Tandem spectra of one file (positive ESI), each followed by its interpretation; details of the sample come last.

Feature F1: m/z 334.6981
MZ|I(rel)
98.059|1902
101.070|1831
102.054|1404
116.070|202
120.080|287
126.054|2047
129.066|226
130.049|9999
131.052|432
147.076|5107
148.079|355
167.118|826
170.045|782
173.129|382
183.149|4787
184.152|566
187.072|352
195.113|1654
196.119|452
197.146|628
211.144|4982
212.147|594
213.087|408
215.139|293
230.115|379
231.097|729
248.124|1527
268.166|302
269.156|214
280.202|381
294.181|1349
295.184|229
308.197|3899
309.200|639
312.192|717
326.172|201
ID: By mass alone: 102.054 C4H8NO2+, 101.070 C4H9N2O+. RT = 4.5 min

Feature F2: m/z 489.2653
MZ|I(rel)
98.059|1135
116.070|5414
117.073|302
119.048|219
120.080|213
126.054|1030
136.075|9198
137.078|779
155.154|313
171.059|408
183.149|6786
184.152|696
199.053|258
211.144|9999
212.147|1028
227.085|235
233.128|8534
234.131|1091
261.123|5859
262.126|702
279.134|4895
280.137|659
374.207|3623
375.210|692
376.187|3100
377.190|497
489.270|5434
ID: [M+H]+ of C25H36N4O6; a weak lead is CC(C)CC(N)C(=O)N1CCCC1C(=O)NC(Cc1ccc(O)cc1)C(=O)N1CCCC1C(=O)O or something close to it. Class: Polypeptides. (p = 0.53). RT = 4.6 min.
Annotated peaks: m/z 98.059 C5H8NO+; m/z 116.070 C5H10NO2+; m/z 126.054 C6H8NO2+; m/z 136.075 C8H10NO+; m/z 171.059 C3H11N2O6+; m/z 183.149 C10H19N2O+; m/z 211.144 C11H19N2O2+; m/z 233.128 C13H17N2O2+; m/z 374.207 C20H28N3O4+; m/z 489.270 C25H37N4O6+ precursor
Ranked candidates for C25H36N4O6 [M+H]+: CC(C)CC(N)C(=O)N1CCCC1C(=O)NC(Cc1ccc(O)cc1)C(=O)N1CCCC1C(=O)O 0.34; CCC(C)C(N)C(=O)N1CCCC1C(=O)NC(Cc1ccc(O)cc1)C(=O)N1CCCC1C(=O)O (in silico) 0.06; other 0.60

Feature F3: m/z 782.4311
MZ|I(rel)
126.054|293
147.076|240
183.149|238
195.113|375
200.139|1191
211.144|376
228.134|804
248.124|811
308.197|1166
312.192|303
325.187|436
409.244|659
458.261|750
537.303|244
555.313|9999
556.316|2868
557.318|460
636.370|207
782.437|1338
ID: [M+H]+ of C35H59N9O11; a weak lead is CCC(C)C(NC(=O)C(N)CC(N)=O)C(=O)N1CCCC1C(=O)N1CCCC1C(=O)NC(CC(C)C)C(=O)NC(C(=O)NC(CCC(N)=O)C(=O)O)C(C)O or something close to it. (p = 0.52). RT = 4.6 min.
Annotated peaks: m/z 200.139 C9H18N3O2+; m/z 782.437 C35H60N9O11+ precursor
Ranked candidates for C35H59N9O11 [M+H]+: CCC(C)C(NC(=O)C(N)CC(N)=O)C(=O)N1CCCC1C(=O)N1CCCC1C(=O)NC(CC(C)C)C(=O)NC(C(=O)NC(CCC(N)=O)C(=O)O)C(C)O 0.26; other 0.74

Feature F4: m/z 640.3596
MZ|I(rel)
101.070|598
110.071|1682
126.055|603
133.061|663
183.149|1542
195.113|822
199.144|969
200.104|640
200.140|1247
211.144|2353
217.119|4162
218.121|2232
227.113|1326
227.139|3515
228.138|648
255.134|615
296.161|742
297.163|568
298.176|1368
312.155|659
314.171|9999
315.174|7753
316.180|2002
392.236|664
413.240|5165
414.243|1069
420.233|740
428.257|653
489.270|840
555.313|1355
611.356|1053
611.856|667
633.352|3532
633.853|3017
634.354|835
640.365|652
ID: C29H50N7O9+; most likely C29H49N7O9 as [M+H]+. No structure assigned. (p = 0.87). RT = 4.6 min.
Annotated peaks: m/z 101.070 C4H9N2O+; m/z 110.071 C5H8N3+; m/z 126.055 C6H8NO2+; m/z 133.061 C4H9N2O3+; m/z 183.149 C10H19N2O+; m/z 195.113 C10H15N2O2+; m/z 199.144 C10H19N2O2+; m/z 211.144 C11H19N2O2+; m/z 218.121 C7H16N5O3+; m/z 227.139 C11H19N2O3+; m/z 489.270 C25H37N4O6+; m/z 555.313 C25H43N6O8+ (C4H7NO lost); m/z 640.365 C29H50N7O9+ precursor

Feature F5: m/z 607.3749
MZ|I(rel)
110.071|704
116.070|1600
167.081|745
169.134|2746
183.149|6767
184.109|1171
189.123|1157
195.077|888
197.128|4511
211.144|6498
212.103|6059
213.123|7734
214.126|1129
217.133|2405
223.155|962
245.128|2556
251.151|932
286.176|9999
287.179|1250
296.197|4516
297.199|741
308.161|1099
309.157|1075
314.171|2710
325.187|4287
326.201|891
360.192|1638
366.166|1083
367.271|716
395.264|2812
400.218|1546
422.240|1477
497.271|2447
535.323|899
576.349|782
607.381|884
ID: [M+H]+ of C30H50N6O7; a weak lead is CC(C)C(NC(=O)C1CCCN1)C(=O)NC(C(=O)NC(C(=O)N1CCCC1C(=O)N1CCCC1C(=O)O)C(C)C)C(C)C or something close to it. (p = 0.51). RT = 4.6 min.
Annotated peaks: m/z 110.071 C5H8N3+; m/z 116.070 C5H10NO2+; m/z 167.081 C8H11N2O2+; m/z 169.134 C9H17N2O+; m/z 183.149 C10H19N2O+; m/z 189.123 C8H17N2O3+; m/z 197.128 C10H17N2O2+; m/z 211.144 C11H19N2O2+; m/z 212.103 C9H14N3O3+; m/z 213.123 C10H17N2O3+; m/z 217.133 C13H17N2O+; m/z 326.201 C11H28N5O6+; m/z 360.192 C19H26N3O4+; m/z 366.166 C17H24N3O6+; m/z 422.240 C20H32N5O5+; m/z 535.323 C26H43N6O6+ (C4H8O lost); m/z 607.381 C30H51N6O7+ precursor
Ranked candidates for C30H50N6O7 [M+H]+: CC(C)C(NC(=O)C1CCCN1)C(=O)NC(C(=O)NC(C(=O)N1CCCC1C(=O)N1CCCC1C(=O)O)C(C)C)C(C)C 0.21; CC(C)C(N)C(=O)N1CCCC1C(=O)NC(C(=O)NC(C(=O)N1CCCC1C(=O)N1CCCC1C(=O)O)C(C)C)C(C)C (in silico) 0.06; other 0.73

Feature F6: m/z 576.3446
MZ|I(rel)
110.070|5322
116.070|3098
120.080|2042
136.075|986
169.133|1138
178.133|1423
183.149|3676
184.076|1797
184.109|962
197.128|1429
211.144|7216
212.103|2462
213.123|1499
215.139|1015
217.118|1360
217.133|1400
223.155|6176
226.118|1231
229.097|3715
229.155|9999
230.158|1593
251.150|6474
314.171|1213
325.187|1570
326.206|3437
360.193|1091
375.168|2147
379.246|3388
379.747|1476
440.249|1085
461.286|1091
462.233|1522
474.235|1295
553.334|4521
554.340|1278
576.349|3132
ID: [M+H]+ of C28H45N7O6; a weak lead is CC(C)CC(NC(=O)C1CCCN1C(=O)C(CC(C)C)NC(=O)C(N)Cc1cnc[nH]1)C(=O)N1CCCC1C(=O)O or something close to it. (p = 0.51). RT = 4.7 min.
Annotated peaks: m/z 110.070 C5H8N3+; m/z 116.070 C5H10NO2+; m/z 136.075 C8H10NO+; m/z 169.133 C9H17N2O+; m/z 178.133 C10H16N3+; m/z 183.149 C10H19N2O+; m/z 197.128 C10H17N2O2+; m/z 211.144 C11H19N2O2+; m/z 213.123 C10H17N2O3+; m/z 215.139 C10H19N2O3+; m/z 217.133 C13H17N2O+; m/z 226.118 C10H16N3O3+; m/z 375.168 C18H23N4O5+; m/z 462.233 C22H32N5O6+; m/z 474.235 C23H32N5O6+; m/z 576.349 C28H46N7O6+ precursor

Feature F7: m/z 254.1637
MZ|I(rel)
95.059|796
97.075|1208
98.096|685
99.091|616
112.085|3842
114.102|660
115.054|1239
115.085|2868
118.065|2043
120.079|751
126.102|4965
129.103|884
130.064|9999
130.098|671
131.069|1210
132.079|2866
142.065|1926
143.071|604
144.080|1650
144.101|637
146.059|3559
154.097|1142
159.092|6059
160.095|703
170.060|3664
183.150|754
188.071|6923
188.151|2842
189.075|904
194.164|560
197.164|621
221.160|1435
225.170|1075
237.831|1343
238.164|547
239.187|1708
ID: By mass alone: 99.091 C5H11N2+, 98.096 C6H12N+. RT = 4.8 min

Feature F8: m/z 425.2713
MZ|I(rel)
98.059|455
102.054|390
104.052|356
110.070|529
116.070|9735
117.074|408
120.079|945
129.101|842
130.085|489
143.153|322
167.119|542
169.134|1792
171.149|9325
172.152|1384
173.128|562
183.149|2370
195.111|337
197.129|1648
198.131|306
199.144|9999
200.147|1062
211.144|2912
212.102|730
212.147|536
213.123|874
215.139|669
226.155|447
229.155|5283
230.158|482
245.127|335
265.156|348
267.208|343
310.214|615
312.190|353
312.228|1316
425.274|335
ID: C21H37N4O5+; most likely C21H36N4O5 as [M+H]+. No structure assigned. A better scan would help confirm this. (p = 0.89). RT = 4.8 min.
Annotated peaks: m/z 98.059 C5H8NO+; m/z 110.070 C5H8N3+; m/z 116.070 C5H10NO2+; m/z 129.101 C6H13N2O+; m/z 130.085 C6H12NO2+; m/z 169.134 C9H17N2O+; m/z 171.149 C9H19N2O+; m/z 173.128 C8H17N2O2+; m/z 183.149 C10H19N2O+; m/z 197.129 C10H17N2O2+; m/z 199.144 C10H19N2O2+; m/z 211.144 C11H19N2O2+; m/z 212.102 C9H14N3O3+; m/z 213.123 C10H17N2O3+; m/z 226.155 C11H20N3O2+; m/z 229.155 C11H21N2O3+; m/z 312.228 C16H30N3O3+; m/z 425.274 C21H37N4O5+ precursor
Ranked candidates for C21H36N4O5 [M+H]+: CC(C)CC(N)C(=O)N1CCCC1C(=O)NC(C(=O)N1CCCC1C(=O)O)C(C)C (in silico) 0.12; CCC(C)C(N)C(=O)N1CCCC1C(=O)NC(C(=O)N1CCCC1C(=O)O)C(C)C (in silico) 0.04; other 0.84

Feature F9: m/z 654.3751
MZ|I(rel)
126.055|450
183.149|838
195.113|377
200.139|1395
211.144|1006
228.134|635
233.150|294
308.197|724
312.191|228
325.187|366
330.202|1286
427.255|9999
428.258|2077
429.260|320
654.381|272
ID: [M+H]+ of C30H51N7O9; a weak lead is CCC(C)C(NC(=O)C(N)CC(N)=O)C(=O)N1CCCC1C(=O)N1CCCC1C(=O)NC(CC(C)C)C(=O)NC(C(=O)O)C(C)O or something close to it. (p = 0.52). RT = 4.8 min.
Annotated peaks: m/z 126.055 C6H8NO2+; m/z 183.149 C10H19N2O+; m/z 200.139 C9H18N3O2+; m/z 211.144 C11H19N2O2+; m/z 654.381 C30H52N7O9+ precursor
Ranked candidates for C30H51N7O9 [M+H]+: CCC(C)C(NC(=O)C(N)CC(N)=O)C(=O)N1CCCC1C(=O)N1CCCC1C(=O)NC(CC(C)C)C(=O)NC(C(=O)O)C(C)O 0.37; CC(C)CC(NC(=O)C1CCCN1C(=O)C1CCCN1C(=O)C(CC(C)C)NC(=O)C(N)CC(N)=O)C(=O)NC(C(=O)O)C(C)O 0.06; other 0.57

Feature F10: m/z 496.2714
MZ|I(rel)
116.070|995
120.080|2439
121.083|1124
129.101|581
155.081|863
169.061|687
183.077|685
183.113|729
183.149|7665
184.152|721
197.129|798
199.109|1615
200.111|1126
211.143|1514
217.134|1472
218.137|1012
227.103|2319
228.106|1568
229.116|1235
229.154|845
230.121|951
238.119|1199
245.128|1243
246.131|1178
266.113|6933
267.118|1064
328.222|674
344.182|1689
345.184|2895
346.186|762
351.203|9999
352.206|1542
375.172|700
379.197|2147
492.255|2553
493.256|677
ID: C23H38N5O7+; most likely C23H37N5O7 as [M+H]+. No structure assigned. A better scan would help confirm this. (p = 0.90). RT = 4.9 min.
Annotated peaks: m/z 116.070 C5H10NO2+; m/z 129.101 C6H13N2O+; m/z 155.081 C7H11N2O2+; m/z 169.061 C7H9N2O3+; m/z 183.077 C8H11N2O3+; m/z 183.113 C9H15N2O2+; m/z 183.149 C10H19N2O+; m/z 200.111 C7H14N5O2+; m/z 211.143 C11H19N2O2+; m/z 217.134 C13H17N2O+; m/z 229.116 C10H17N2O4+; m/z 229.154 C11H21N2O3+; m/z 230.121 C8H16N5O3+; m/z 245.128 C14H17N2O2+; m/z 379.197 C18H27N4O5+
Ranked candidates for C23H37N5O7 [M+H]+: CCC(C)C(NC(=O)C1CCCN1C(=O)CNC(=O)C1CCC(=O)N1)C(=O)NC(C(=O)O)C(C)C (in silico) 0.13; CC(C)CC(NC(=O)C1CCCN1C(=O)CNC(=O)C1CCC(=O)N1)C(=O)NC(C(=O)O)C(C)C (in silico) 0.03; other 0.84

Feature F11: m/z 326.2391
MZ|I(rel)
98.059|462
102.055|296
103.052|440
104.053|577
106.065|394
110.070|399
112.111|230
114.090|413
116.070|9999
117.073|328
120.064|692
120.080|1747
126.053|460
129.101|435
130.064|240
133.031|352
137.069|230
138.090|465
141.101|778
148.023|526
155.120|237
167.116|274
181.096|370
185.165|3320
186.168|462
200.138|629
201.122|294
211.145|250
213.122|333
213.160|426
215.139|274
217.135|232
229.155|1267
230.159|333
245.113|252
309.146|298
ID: By mass alone: 120.064 C4H10NO3+, 116.070 C5H10NO2+. RT = 5.0 min

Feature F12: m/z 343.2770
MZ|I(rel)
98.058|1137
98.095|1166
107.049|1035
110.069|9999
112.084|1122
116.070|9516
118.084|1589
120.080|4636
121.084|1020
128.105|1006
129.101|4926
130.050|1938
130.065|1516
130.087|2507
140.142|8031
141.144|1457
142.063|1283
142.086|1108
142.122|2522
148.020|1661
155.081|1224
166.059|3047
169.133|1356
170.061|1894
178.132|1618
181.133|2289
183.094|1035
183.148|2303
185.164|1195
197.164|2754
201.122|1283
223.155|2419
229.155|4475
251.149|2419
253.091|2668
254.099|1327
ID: Tentative composition C16H35N6O2+. A better scan would help confirm this. (p = 0.72). RT = 5.0 min.
Annotated peaks: m/z 98.095 C6H12N+; m/z 107.049 C7H7O+; m/z 110.069 C5H8N3+; m/z 112.084 C5H10N3+; m/z 116.070 C5H10NO2+; m/z 129.101 C6H13N2O+; m/z 130.065 C9H8N+; m/z 130.087 C6H12NO2+; m/z 140.142 C9H18N+; m/z 142.063 C10H8N+; m/z 142.086 C7H12NO2+; m/z 142.122 C8H16NO+; m/z 155.081 C7H11N2O2+; m/z 166.059 C7H8N3O2+; m/z 169.133 C9H17N2O+; m/z 170.061 C11H8NO+; m/z 178.132 C10H16N3+; m/z 181.133 C10H17N2O+; m/z 183.148 C10H19N2O+; m/z 185.164 C10H21N2O+; m/z 197.164 C11H21N2O+

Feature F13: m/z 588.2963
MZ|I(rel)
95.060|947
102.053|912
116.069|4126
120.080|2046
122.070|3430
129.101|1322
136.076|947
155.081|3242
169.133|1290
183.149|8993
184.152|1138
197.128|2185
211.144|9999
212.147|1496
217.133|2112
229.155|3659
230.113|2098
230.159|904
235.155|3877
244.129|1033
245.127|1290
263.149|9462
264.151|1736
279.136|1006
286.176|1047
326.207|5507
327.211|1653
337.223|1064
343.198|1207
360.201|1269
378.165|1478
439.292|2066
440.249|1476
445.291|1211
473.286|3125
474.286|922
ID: C29H42N5O8+; most likely C29H41N5O8 as [M+H]+. No structure assigned. A better scan would help confirm this. (p = 0.92). RT = 5.0 min.
Annotated peaks: m/z 95.060 C5H7N2+; m/z 116.069 C5H10NO2+; m/z 122.070 C6H8N3+; m/z 129.101 C6H13N2O+; m/z 136.076 C8H10NO+; m/z 155.081 C7H11N2O2+; m/z 169.133 C9H17N2O+; m/z 183.149 C10H19N2O+; m/z 197.128 C10H17N2O2+; m/z 211.144 C11H19N2O2+; m/z 217.133 C13H17N2O+; m/z 230.113 C9H16N3O4+; m/z 244.129 C10H18N3O4+; m/z 245.127 C14H17N2O2+; m/z 279.136 C19H19O2+
Ranked candidates for C29H41N5O8 [M+H]+: CC(C)C(NC(=O)C1CCCN1)C(=O)NC(CCC(=O)O)C(=O)N1CCCC1C(=O)NC(Cc1ccccc1)C(=O)O 0.44; other 0.56

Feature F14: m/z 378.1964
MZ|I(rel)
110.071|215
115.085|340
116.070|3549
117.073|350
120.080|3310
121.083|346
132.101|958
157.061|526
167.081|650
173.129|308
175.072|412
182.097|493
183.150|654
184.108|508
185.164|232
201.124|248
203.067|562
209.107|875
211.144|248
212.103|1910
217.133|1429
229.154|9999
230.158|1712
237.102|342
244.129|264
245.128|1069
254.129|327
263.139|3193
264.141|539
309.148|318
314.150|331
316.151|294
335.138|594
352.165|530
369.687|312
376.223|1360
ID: Tentative composition C19H28N3O5+. A better scan would help confirm this. (p = 0.75). RT = 5.0 min.
Annotated peaks: m/z 116.070 C5H10NO2+; m/z 132.101 C6H14NO2+; m/z 157.061 C6H9N2O3+; m/z 167.081 C8H11N2O2+; m/z 175.072 C6H11N2O4+; m/z 182.097 C13H12N+; m/z 183.150 C10H19N2O+; m/z 184.108 C8H14N3O2+; m/z 203.067 C7H11N2O5+; m/z 212.103 C9H14N3O3+; m/z 217.133 C13H17N2O+; m/z 229.154 C11H21N2O3+; m/z 245.128 C14H17N2O2+; m/z 263.139 C14H19N2O3+

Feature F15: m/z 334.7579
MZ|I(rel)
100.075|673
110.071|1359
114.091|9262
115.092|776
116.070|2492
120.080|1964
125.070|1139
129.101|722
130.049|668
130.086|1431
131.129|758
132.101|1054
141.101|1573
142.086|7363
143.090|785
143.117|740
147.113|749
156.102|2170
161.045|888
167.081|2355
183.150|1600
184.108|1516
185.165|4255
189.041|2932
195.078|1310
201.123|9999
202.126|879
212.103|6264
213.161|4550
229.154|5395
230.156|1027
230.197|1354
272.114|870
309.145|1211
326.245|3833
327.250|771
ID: By mass alone: 131.129 C5H15N4+, 116.070 C5H10NO2+. RT = 5.0 min

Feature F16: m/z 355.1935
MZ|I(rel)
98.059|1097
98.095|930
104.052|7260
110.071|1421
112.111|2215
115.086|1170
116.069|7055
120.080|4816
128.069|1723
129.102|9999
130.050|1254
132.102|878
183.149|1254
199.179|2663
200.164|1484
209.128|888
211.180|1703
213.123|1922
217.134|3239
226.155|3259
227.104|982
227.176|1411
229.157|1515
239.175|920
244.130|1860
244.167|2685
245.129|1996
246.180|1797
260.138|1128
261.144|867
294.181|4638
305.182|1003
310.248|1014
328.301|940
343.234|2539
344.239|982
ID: By mass alone: 116.069 C5H10NO2+, 115.086 C5H11N2O+, 112.111 C7H14N+, 98.095 C6H12N+. RT = 5.1 min

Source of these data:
Sample origin: Photorhabdus or Xenorhabdus
Instrument: impact
Preparation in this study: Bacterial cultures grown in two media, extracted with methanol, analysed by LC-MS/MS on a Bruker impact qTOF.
Material: bacterial culture extract
Method: Bruker impact qTOF LC-MS/MS
Extract: methanol
Project: PhotoXeno Thai screen
Keywords: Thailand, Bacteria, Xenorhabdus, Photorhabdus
